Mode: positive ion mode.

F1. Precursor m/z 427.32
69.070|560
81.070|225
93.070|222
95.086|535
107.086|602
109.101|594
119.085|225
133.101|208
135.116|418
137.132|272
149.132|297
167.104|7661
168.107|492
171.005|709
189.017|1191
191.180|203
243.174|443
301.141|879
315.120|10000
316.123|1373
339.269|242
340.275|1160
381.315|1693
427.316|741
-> Small ions: 109.101 C8H13+, 107.086 C8H11+, 95.086 C7H11+, 69.070 C5H9+. No confident formula. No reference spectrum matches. RT = 7.3 min

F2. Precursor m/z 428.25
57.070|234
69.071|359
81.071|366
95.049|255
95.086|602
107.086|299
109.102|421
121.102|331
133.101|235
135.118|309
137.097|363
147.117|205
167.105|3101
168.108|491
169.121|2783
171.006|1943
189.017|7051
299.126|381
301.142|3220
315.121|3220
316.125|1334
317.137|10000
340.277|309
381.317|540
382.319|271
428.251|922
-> Likely formula C24H36O5 ([M+Na]+, ion C24H36NaO5+). What was isolated is the M+1 isotope of that ion. RT = 7.4 min

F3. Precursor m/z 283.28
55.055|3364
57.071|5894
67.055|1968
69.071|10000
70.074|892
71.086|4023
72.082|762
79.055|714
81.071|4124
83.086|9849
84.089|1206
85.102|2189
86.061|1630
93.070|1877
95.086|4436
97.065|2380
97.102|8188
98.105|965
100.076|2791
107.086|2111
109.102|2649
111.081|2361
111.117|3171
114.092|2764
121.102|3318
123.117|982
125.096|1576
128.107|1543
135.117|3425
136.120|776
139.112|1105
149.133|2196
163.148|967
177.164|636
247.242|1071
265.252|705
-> Small ions: 83.086 C6H11+, 81.071 C6H9+. No confident formula. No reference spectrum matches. RT = 7.4 min

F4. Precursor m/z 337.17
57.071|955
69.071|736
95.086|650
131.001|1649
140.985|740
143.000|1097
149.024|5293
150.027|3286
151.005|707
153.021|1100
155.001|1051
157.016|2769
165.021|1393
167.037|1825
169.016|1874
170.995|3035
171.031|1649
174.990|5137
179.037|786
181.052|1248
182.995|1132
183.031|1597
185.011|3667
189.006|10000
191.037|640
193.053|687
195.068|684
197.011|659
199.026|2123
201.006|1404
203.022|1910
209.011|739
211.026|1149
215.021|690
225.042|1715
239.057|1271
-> Reads as nickel adduct ion (NiC15H35O2S+). RT = 7.4 min

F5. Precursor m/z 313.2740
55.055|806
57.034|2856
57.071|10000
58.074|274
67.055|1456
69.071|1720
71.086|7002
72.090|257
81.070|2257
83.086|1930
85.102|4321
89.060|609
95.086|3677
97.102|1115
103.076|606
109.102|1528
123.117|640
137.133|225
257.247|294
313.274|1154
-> Small ions: 123.117 C9H15+, 109.102 C8H13+, 103.076 C5H11O2+, 97.102 C7H13+, 95.086 C7H11+, 89.060 C4H9O2+, 85.102 C6H13+, 83.086 C6H11+, 81.070 C6H9+. No confident formula. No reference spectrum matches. RT = 7.4 min

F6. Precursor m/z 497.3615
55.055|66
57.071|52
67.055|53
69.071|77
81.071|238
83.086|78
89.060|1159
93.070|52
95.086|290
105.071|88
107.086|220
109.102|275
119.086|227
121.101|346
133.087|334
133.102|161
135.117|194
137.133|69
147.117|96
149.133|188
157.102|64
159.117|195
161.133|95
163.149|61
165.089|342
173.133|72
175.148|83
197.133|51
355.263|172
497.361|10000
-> Small ions: 161.133 C12H17+, 159.117 C12H15+, 157.102 C12H13+, 149.133 C11H17+, 147.117 C11H15+, 135.117 C10H15+, 133.102 C10H13+, 119.086 C9H11+, 109.102 C8H13+, 107.086 C8H11+, 105.071 C8H9+. No confident formula. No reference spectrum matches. RT = 7.4 min

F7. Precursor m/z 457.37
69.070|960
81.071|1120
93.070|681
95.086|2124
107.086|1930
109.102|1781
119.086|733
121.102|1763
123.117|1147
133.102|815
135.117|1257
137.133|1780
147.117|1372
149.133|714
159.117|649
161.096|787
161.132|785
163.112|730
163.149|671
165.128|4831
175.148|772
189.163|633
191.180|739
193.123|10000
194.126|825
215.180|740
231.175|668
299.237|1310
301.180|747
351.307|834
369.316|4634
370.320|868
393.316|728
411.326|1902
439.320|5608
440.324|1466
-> Small ions: 165.128 C11H17O+, 163.149 C12H19+, 163.112 C11H15O+, 161.132 C12H17+, 161.096 C11H13O+, 159.117 C12H15+, 149.133 C11H17+, 147.117 C11H15+, 137.133 C10H17+, 135.117 C10H15+, 133.102 C10H13+, 123.117 C9H15+, 109.102 C8H13+, 107.086 C8H11+, 95.086 C7H11+, 93.070 C7H9+, 81.071 C6H9+, 69.070 C5H9+. No confident formula. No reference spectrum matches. RT = 7.4 min

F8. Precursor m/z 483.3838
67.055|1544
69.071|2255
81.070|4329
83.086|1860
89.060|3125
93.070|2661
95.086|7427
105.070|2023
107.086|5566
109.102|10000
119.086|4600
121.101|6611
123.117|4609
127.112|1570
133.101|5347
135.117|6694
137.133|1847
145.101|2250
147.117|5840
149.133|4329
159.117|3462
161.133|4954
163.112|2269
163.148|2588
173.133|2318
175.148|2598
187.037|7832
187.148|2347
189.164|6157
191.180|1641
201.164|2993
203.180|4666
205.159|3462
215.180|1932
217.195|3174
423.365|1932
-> Small ions: 173.133 C13H17+, 163.148 C12H19+, 163.112 C11H15O+, 161.133 C12H17+, 159.117 C12H15+, 149.133 C11H17+, 147.117 C11H15+, 145.101 C11H13+, 137.133 C10H17+, 135.117 C10H15+, 133.101 C10H13+, 127.112 C8H15O+, 123.117 C9H15+, 119.086 C9H11+, 109.102 C8H13+, 107.086 C8H11+, 105.070 C8H9+, 95.086 C7H11+, 93.070 C7H9+, 89.060 C4H9O2+, 83.086 C6H11+, 81.070 C6H9+, 69.071 C5H9+. Often a marker: 89.060 (polyethylene glycol unit); isomers are possible. No confident formula. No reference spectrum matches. RT = 7.4 min

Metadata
Sample origin: Euphorbiaceae
Mass spectrometer: Q-Exactive Plus
Preparation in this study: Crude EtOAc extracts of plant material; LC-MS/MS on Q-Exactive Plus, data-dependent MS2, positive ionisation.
Material: plant crude extract
Setting: New Caledonia
Method: Q-Exactive Plus, ddMS2, positive mode
Extract: ethyl acetate
Data set: New Caledonian Euphorbiaceae part2
